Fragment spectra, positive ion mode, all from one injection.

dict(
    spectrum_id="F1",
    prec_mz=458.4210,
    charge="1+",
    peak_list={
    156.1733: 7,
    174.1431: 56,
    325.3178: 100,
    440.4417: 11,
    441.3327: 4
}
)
Best ion formula, uncertain: C27H56NO4+. This scan alone may not settle the call. Elutes at 14.5 min.

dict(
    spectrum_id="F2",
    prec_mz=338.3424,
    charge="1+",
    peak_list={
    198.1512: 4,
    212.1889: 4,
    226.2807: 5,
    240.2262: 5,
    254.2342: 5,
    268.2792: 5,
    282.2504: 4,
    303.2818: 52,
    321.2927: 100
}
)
The ion is C22H44NO+. This scan alone may not settle the call. Much of the strong signal is not assigned to this ion. Elutes at 14.8 min.

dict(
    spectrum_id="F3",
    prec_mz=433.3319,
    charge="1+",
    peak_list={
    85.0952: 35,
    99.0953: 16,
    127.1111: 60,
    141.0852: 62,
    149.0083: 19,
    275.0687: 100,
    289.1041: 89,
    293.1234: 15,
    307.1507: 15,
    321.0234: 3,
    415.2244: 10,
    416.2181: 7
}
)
Best ion formula, uncertain: C27H45O4+. This scan alone may not settle the call. Much of the strong signal is not assigned to this ion. Elutes at 14.8 min.

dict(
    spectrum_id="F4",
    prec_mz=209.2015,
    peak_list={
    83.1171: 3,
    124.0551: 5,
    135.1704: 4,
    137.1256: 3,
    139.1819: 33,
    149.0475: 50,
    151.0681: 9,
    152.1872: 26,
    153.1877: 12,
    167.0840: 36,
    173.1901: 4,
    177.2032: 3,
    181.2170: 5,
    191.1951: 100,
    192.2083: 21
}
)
Likely siloxane background ion. This scan alone may not settle the call. Elutes at 14.9 min.

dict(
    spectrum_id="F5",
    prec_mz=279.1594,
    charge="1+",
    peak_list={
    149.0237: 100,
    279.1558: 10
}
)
[M+H]+ of C16H22O4; a weak lead is Dibutyl phthalate, CCCCOC(=O)c1ccccc1C(=O)OCCCC or something close to it. Likely class: Benzene and substituted derivatives. Elutes at 14.9 min.
Candidates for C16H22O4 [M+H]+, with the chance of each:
  51% Dibutyl phthalate, CCCCOC(=O)c1ccccc1C(=O)OCCCC
  7% Diisobutyl phthalate, CC(C)COC(=O)c1ccccc1C(=O)OCC(C)C
  5% MEHP, CCCCC(CC)COC(=O)c1ccccc1C(=O)O
  37% none of these

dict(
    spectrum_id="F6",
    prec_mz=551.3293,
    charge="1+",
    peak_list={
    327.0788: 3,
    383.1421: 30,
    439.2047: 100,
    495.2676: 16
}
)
Neutral losses: C4H8 to 495.2676. Tentatively bis(2,4-ditert-butylphenyl) phenyl phosphate, CC(C)(C)c1ccc(OP(=O)(Oc2ccccc2)Oc2ccc(C(C)(C)C)cc2C(C)(C)C)c(C(C)(C)C)c1 (C34H47O4P, [M+H]+). Elutes at 14.9 min.
Candidates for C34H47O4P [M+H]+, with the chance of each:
  55% bis(2,4-ditert-butylphenyl) phenyl phosphate, CC(C)(C)c1ccc(OP(=O)(Oc2ccccc2)Oc2ccc(C(C)(C)C)cc2C(C)(C)C)c(C(C)(C)C)c1
  45% none of these

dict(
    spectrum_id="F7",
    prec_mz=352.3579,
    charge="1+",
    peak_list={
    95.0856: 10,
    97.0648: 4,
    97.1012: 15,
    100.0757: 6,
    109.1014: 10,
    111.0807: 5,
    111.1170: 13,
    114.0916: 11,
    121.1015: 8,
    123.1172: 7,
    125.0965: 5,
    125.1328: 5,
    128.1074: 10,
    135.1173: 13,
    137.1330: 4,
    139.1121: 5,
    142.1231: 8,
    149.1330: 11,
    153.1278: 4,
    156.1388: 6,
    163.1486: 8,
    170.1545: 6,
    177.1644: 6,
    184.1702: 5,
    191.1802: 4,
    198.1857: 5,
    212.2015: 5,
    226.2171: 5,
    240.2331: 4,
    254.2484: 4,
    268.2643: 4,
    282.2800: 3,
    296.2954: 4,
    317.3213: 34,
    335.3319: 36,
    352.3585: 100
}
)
Neutral losses: NH3 to 335.3319, H2O + NH3 to 317.3213, C4H8 to 296.2954. Tentatively the lipid FA 23:1 amide (C23H45NO, [M+H]+). Elutes at 15.0 min.

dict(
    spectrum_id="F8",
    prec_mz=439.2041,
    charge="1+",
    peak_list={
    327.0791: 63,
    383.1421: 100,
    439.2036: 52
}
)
Neutral losses: C4H8 to 383.1421. C26H32O4P+; most likely C26H31O4P as [M+H]+. No structure assigned. Elutes at 15.0 min.
Candidates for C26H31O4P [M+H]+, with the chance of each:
  30% bis(4-tert-butylphenyl) phenyl phosphate, CC(C)(C)c1ccc(OP(=O)(Oc2ccccc2)Oc2ccc(C(C)(C)C)cc2)cc1
  12% bis(2-tert-butylphenyl) phenyl phosphate, CC(C)(C)c1ccccc1OP(=O)(Oc1ccccc1)Oc1ccccc1C(C)(C)C
  3% (2,4-ditert-butylphenyl) diphenyl phosphate, CC(C)(C)c1ccc(OP(=O)(Oc2ccccc2)Oc2ccccc2)c(C(C)(C)C)c1
  55% none of these

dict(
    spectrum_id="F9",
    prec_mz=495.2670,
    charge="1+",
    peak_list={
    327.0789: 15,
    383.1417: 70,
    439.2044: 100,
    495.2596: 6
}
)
Neutral losses: C4H8 to 439.2044. Tentatively tris(4-tert-butylphenyl) phosphate, CC(C)(C)c1ccc(OP(=O)(Oc2ccc(C(C)(C)C)cc2)Oc2ccc(C(C)(C)C)cc2)cc1 (C30H39O4P, [M+H]+). Likely class: Organic phosphoric acids and derivatives. Elutes at 15.0 min.
Candidates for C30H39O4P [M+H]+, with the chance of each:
  53% tris(4-tert-butylphenyl) phosphate, CC(C)(C)c1ccc(OP(=O)(Oc2ccc(C(C)(C)C)cc2)Oc2ccc(C(C)(C)C)cc2)cc1
  9% Tris(tert-butylphenyl) phosphate, CC(C)(C)c1ccccc1OP(=O)(Oc1ccccc1C(C)(C)C)Oc1ccccc1C(C)(C)C
  6% tris[4-(2-methylpropyl)phenyl] phosphate, CC(C)Cc1ccc(OP(=O)(Oc2ccc(CC(C)C)cc2)Oc2ccc(CC(C)C)cc2)cc1
  32% none of these

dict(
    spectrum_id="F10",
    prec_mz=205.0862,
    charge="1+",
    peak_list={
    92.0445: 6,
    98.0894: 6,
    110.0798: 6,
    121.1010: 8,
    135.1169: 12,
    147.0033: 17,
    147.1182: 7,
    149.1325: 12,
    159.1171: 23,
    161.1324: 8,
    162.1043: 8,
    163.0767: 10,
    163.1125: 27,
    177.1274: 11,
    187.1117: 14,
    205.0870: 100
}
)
Neutral losses: C2H2O to 163.0767. Best ion formula, uncertain: C12H13O3+. This scan alone may not settle the call. Elutes at 15.1 min.

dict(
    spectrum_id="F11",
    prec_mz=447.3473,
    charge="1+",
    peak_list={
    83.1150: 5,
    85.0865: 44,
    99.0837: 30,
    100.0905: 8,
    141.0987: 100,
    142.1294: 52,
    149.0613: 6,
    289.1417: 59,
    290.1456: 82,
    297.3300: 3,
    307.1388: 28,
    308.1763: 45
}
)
Best ion formula, uncertain: C28H47O4+. This scan alone may not settle the call. Much of the strong signal is not assigned to this ion. Elutes at 15.1 min.

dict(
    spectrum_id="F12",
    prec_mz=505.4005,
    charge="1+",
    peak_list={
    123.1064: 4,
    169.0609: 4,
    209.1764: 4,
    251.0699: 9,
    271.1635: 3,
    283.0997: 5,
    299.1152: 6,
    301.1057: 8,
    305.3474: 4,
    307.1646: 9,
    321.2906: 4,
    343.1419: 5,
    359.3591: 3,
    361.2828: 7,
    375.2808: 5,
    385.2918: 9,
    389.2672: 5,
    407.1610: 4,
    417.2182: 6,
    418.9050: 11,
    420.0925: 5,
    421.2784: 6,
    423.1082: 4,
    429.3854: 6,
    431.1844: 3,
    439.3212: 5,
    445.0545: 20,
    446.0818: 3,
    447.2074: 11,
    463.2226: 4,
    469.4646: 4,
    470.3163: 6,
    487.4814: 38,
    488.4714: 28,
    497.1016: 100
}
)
Best ion formula, uncertain: C30H53N2O4+. This scan alone may not settle the call. Much of the strong signal is not assigned to this ion. Elutes at 15.1 min.

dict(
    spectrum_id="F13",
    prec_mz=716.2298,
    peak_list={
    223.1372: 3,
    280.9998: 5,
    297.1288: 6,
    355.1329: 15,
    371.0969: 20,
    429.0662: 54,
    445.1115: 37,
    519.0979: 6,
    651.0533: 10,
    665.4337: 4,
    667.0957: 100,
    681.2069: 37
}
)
Likely siloxane background ion. This scan alone may not settle the call. Elutes at 15.1 min.

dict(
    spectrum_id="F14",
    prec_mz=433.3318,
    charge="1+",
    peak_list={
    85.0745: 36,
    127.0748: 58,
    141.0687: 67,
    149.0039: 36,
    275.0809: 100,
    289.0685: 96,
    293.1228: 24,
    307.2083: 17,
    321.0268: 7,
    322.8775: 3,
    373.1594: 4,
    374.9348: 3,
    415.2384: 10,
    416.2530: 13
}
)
Best ion formula, uncertain: C27H45O4+. Much of the strong signal is not assigned to this ion. Elutes at 15.2 min.

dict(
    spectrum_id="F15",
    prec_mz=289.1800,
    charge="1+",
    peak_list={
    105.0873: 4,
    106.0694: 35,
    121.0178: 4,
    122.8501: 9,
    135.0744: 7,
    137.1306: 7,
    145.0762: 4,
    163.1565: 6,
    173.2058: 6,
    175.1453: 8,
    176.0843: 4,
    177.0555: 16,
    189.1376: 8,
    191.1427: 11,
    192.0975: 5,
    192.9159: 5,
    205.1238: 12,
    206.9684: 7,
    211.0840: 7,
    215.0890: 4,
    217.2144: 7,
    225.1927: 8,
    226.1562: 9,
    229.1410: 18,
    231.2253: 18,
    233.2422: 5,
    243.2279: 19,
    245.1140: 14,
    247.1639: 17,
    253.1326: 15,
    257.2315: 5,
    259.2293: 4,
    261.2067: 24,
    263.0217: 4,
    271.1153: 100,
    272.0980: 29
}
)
Best ion formula, uncertain: C18H25O3+. Much of the strong signal is not assigned to this ion. Elutes at 15.4 min.

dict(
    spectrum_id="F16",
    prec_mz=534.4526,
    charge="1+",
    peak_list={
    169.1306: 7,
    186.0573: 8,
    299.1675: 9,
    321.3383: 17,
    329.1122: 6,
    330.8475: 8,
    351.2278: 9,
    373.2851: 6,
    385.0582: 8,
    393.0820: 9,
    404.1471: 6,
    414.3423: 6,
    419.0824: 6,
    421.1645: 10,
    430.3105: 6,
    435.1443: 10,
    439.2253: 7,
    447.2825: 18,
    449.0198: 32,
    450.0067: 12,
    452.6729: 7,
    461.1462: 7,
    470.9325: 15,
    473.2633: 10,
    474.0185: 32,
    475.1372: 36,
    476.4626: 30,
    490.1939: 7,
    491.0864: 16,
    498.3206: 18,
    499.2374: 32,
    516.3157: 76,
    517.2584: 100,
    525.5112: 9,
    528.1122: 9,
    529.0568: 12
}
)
Best ion formula, uncertain: C33H60NO4+. This scan alone may not settle the call. Much of the strong signal is not assigned to this ion. Elutes at 15.4 min.

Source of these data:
Instrument: LTQ Velos ETD
Run type: pooled QC
Method: lipidomics LC-MS/MS positive mode
Study: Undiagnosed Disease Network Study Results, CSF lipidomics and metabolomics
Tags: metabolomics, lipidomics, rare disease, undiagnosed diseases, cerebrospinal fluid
